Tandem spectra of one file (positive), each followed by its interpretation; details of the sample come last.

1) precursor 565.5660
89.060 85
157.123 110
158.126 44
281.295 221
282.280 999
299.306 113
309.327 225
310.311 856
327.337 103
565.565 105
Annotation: [M+H]+ of C36H72N2O2; probably N-[2-(hexadecanoylamino)ethyl]octadecanamide, CCCCCCCCCCCCCCCCCC(=O)NCCNC(=O)CCCCCCCCCCCCCCC or a near isomer. Confidence 0.73. RT 8.7 min.
Peaks: 157.123 = C9H17O2+; 281.295 = C18H37N2+; 282.280 = C18H36NO+; 299.306 = C18H39N2O+; 309.327 = C20H41N2+; 310.311 = C20H40NO+; 327.337 = C20H43N2O+; 565.565 = precursor
Possible structures for C36H72N2O2 [M+H]+ (probability): N-[2-(hexadecanoylamino)ethyl]octadecanamide, CCCCCCCCCCCCCCCCCC(=O)NCCNC(=O)CCCCCCCCCCCCCCC: 73%; not listed: 27%

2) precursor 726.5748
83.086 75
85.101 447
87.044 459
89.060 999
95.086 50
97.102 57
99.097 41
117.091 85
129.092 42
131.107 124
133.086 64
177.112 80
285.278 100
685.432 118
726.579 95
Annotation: Likely formula C38H76O11 ([M+NH4]+, ion C38H80NO11+). Confidence 0.89. RT 8.5 min.
Peaks: 83.086 = C6H11+; 85.101 = C6H13+; 87.044 = C4H7O2+; 95.086 = C7H11+; 97.102 = C7H13+; 117.091 = C6H13O2+; 129.092 = C7H13O2+; 131.107 = C7H15O2+; 726.579 = precursor

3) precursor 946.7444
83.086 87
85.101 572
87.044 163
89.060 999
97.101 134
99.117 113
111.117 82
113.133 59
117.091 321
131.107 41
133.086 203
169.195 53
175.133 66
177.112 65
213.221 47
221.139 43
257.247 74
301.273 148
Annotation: Fragments with one fitting formula: 169.195 C12H25+, 133.086 C6H13O3+, 117.091 C6H13O2+, 113.133 C8H17+, 111.117 C8H15+, 99.117 C7H15+, 97.101 C7H13+, 89.060 C4H9O2+, 87.044 C4H7O2+, 85.101 C6H13+, 83.086 C6H11+. No confident formula. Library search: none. RT 8.4 min.

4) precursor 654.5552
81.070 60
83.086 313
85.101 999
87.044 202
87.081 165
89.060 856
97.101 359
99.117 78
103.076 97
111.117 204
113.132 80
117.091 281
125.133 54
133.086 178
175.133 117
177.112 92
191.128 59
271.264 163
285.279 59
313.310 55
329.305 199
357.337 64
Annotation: Likely formula C35H72O9 ([M+NH4]+, ion C35H76NO9+). Confidence 0.83. RT 8.4 min.
Peaks: 81.070 = C6H9+; 83.086 = C6H11+; 85.101 = C6H13+; 87.044 = C4H7O2+; 87.081 = C5H11O+; 97.101 = C7H13+; 99.117 = C7H15+; 103.076 = C5H11O2+; 111.117 = C8H15+; 113.132 = C8H17+; 117.091 = C6H13O2+; 125.133 = C9H17+; 175.133 = C9H19O3+; 191.128 = C9H19O4+; 271.264 = C17H35O2+; 285.279 = C18H37O2+; 313.310 = C20H41O2+; 329.305 = C20H41O3+; 357.337 = C22H45O3+
Possible structures for C35H72O9 [M+NH4]+ (probability): CCCCCCCCCCCCCCOCCOCCOCCOC(C)COC(C)COC(C)COC(C)COC(C)CO (in silico): 12%; not listed: 88%

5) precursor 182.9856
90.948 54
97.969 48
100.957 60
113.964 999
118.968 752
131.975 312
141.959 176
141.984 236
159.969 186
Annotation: Probably not a sample metabolite as such: iron adduct ion, FeC5H7N2O2+. Confidence 0.93. RT 9.8 min.

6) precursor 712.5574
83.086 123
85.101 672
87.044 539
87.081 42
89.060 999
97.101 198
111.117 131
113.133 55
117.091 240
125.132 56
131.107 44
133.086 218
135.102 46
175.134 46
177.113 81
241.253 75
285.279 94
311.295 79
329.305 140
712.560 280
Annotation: Likely formula C37H74O11 ([M+NH4]+, ion C37H78NO11+). Confidence 0.86. RT 8.4 min.
Peaks: 83.086 = C6H11+; 85.101 = C6H13+; 87.044 = C4H7O2+; 87.081 = C5H11O+; 97.101 = C7H13+; 111.117 = C8H15+; 113.133 = C8H17+; 117.091 = C6H13O2+; 125.132 = C9H17+; 131.107 = C7H15O2+; 135.102 = C6H15O3+; 175.134 = C9H19O3+; 241.253 = C16H33O+; 285.279 = C18H37O2+; 311.295 = C20H39O2+; 329.305 = C20H41O3+; 712.560 = precursor

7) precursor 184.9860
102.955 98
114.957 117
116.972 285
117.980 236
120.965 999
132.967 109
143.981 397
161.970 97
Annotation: Likely inorganic or metal-containing ion. Confidence 0.80. RT 9.0 min.

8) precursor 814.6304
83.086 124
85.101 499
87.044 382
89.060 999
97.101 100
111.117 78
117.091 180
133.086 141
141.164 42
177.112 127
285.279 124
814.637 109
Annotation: Likely formula C42H84O13 ([M+NH4]+, ion C42H88NO13+). A better scan would help confirm this. Confidence 0.81. RT 8.4 min.
Peaks: 83.086 = C6H11+; 85.101 = C6H13+; 87.044 = C4H7O2+; 89.060 = C4H9O2+; 97.101 = C7H13+; 111.117 = C8H15+; 117.091 = C6H13O2+; 133.086 = C6H13O3+; 141.164 = C10H21+; 177.112 = C8H17O4+; 285.279 = C18H37O2+
Possible structures for C42H84O13 [M+NH4]+ (probability): CCCCCCCCC=CCCCCCCCCOCCOCCOCCOCCOCCOCCOCCOCCOCCOCCOCCOCCO (in silico): 11%; not listed: 89%

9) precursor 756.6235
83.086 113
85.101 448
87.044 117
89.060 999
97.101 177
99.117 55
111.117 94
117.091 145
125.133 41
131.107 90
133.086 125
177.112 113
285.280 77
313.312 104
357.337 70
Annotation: Likely formula C40H82O11 ([M+NH4]+, ion C40H86NO11+). Confidence 0.81. RT 8.5 min.
Peaks: 83.086 = C6H11+; 85.101 = C6H13+; 87.044 = C4H7O2+; 97.101 = C7H13+; 99.117 = C7H15+; 111.117 = C8H15+; 117.091 = C6H13O2+; 125.133 = C9H17+; 131.107 = C7H15O2+; 285.280 = C18H37O2+; 357.337 = C22H45O3+
Possible structures for C40H82O11 [M+NH4]+ (probability): CCCCCCCCCCCCCCOCCOCCOCCOCCOCCOCCOCCOCCOCCOCCOCCCCCC (in silico): 5%; CCCCCCCCCCCCCCOCC(C)OCC(C)OCC(C)OCC(C)OCC(C)OCC(C)OCCOCCOCCOCCO: 5%; not listed: 90%

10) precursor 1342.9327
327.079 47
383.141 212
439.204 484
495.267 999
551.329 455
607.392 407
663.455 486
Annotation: [2M+NH4]+ of C42H63O4P; best candidate, uncertain: Tris(2,4-di-tert-butylphenyl)phosphate, CC(C)(C)c1ccc(OP(=O)(Oc2ccc(C(C)(C)C)cc2C(C)(C)C)Oc2ccc(C(C)(C)C)cc2C(C)(C)C)c(C(C)(C)C)c1. This ion alone may not settle the call. Confidence 0.63. RT 8.6 min.
Peaks: 327.079 = C18H16O4P+; 439.204 = C26H32O4P+

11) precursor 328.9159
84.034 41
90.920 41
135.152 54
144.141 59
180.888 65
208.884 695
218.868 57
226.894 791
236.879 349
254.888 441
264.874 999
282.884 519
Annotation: Likely inorganic or metal-containing ion. Confidence 0.80. RT 9.9 min.

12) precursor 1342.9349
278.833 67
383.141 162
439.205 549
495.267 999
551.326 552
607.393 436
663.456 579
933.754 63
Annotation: [2M+NH4]+ of C42H63O4P; best candidate, uncertain: Tris(2,4-di-tert-butylphenyl)phosphate, CC(C)(C)c1ccc(OP(=O)(Oc2ccc(C(C)(C)C)cc2C(C)(C)C)Oc2ccc(C(C)(C)C)cc2C(C)(C)C)c(C(C)(C)C)c1. This ion alone may not settle the call. Confidence 0.63. RT 8.7 min.
Peaks: 383.141 = C22H24O4P+

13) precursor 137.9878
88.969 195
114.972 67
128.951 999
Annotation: Likely inorganic or metal-containing ion. Confidence 0.80. RT 9.9 min.

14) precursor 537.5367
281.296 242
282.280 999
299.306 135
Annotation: [M+H]+ of C34H68N2O2; probably N-[2-(hexadecanoylamino)ethyl]hexadecanamide, CCCCCCCCCCCCCCCC(=O)NCCNC(=O)CCCCCCCCCCCCCCC or a near isomer. Confidence 0.73. RT 8.8 min.
Peaks: 281.296 = C18H37N2+; 282.280 = C18H36NO+; 299.306 = C18H39N2O+
Possible structures for C34H68N2O2 [M+H]+ (probability): N-[2-(hexadecanoylamino)ethyl]hexadecanamide, CCCCCCCCCCCCCCCC(=O)NCCNC(=O)CCCCCCCCCCCCCCC: 73%; 2-hexyl-N-[2-(2-hexyldecanoylamino)ethyl]decanamide, CCCCCCCCC(CCCCCC)C(=O)NCCNC(=O)C(CCCCCC)CCCCCCCC: 4%; not listed: 23%

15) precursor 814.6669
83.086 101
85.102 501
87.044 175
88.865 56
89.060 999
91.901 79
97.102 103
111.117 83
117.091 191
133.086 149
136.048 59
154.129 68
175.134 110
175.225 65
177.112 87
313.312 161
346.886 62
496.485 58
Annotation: Best ion formula, uncertain: C43H92NO12+. A better scan would help confirm this. Confidence 0.72. RT 8.7 min.
Peaks: 83.086 = C6H11+; 85.102 = C6H13+; 87.044 = C4H7O2+; 97.102 = C7H13+; 111.117 = C8H15+; 117.091 = C6H13O2+; 175.134 = C9H19O3+

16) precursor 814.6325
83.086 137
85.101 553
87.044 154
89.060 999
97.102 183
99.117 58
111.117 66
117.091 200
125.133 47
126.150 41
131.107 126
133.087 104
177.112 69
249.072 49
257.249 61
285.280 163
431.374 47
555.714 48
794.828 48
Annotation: Best ion formula, uncertain: C46H89NO8P+. The call may need more than this one scan. Confidence 0.59. RT 8.5 min.
Peaks: 83.086 = C6H11+; 85.101 = C6H13+; 87.044 = C4H7O2+; 97.102 = C7H13+; 99.117 = C7H15+; 111.117 = C8H15+; 117.091 = C6H13O2+; 125.133 = C9H17+; 131.107 = C7H15O2+; 257.249 = C16H33O2+; 285.280 = C18H37O2+; 431.374 = C25H51O5+

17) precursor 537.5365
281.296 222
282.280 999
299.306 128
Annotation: [M+H]+ of C34H68N2O2; probably N-[2-(hexadecanoylamino)ethyl]hexadecanamide, CCCCCCCCCCCCCCCC(=O)NCCNC(=O)CCCCCCCCCCCCCCC or a near isomer. Confidence 0.73. RT 8.9 min.
Peaks: 281.296 = C18H37N2+; 282.280 = C18H36NO+; 299.306 = C18H39N2O+
Possible structures for C34H68N2O2 [M+H]+ (probability): N-[2-(hexadecanoylamino)ethyl]hexadecanamide, CCCCCCCCCCCCCCCC(=O)NCCNC(=O)CCCCCCCCCCCCCCC: 73%; 2-hexyl-N-[2-(2-hexyldecanoylamino)ethyl]decanamide, CCCCCCCCC(CCCCCC)C(=O)NCCNC(=O)C(CCCCCC)CCCCCCCC: 4%; not listed: 23%

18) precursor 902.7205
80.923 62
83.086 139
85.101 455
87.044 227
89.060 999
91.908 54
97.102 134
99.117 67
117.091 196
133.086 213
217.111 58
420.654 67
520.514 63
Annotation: Fragments with one fitting formula: 133.086 C6H13O3+, 117.091 C6H13O2+, 99.117 C7H15+, 97.102 C7H13+, 89.060 C4H9O2+, 87.044 C4H7O2+, 85.101 C6H13+, 83.086 C6H11+. No confident formula. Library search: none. RT 8.6 min.

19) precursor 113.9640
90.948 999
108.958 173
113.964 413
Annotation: Likely inorganic or metal-containing ion. A better scan would help confirm this. Confidence 0.78. RT 9.9 min.

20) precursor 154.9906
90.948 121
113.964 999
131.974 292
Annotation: Likely inorganic or metal-containing ion. Confidence 0.80. RT 9.8 min.

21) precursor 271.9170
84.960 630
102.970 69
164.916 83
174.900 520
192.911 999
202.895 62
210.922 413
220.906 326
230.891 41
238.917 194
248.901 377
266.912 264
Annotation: Likely inorganic or metal-containing ion. Confidence 0.80. RT 9.9 min.

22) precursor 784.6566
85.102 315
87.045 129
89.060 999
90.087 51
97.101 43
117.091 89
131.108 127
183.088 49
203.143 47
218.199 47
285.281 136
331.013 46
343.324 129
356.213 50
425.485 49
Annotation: Fragments with one fitting formula: 117.091 C6H13O2+, 89.060 C4H9O2+, 87.045 C4H7O2+, 85.102 C6H13+. No confident formula. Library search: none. RT 8.9 min.

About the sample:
Species named by the depositors: Homo sapiens
Acquired on: Q Exactive
Setting: house
Material: surface swab
Extract: ethanol
Study: Homechem LCMS data
Accession: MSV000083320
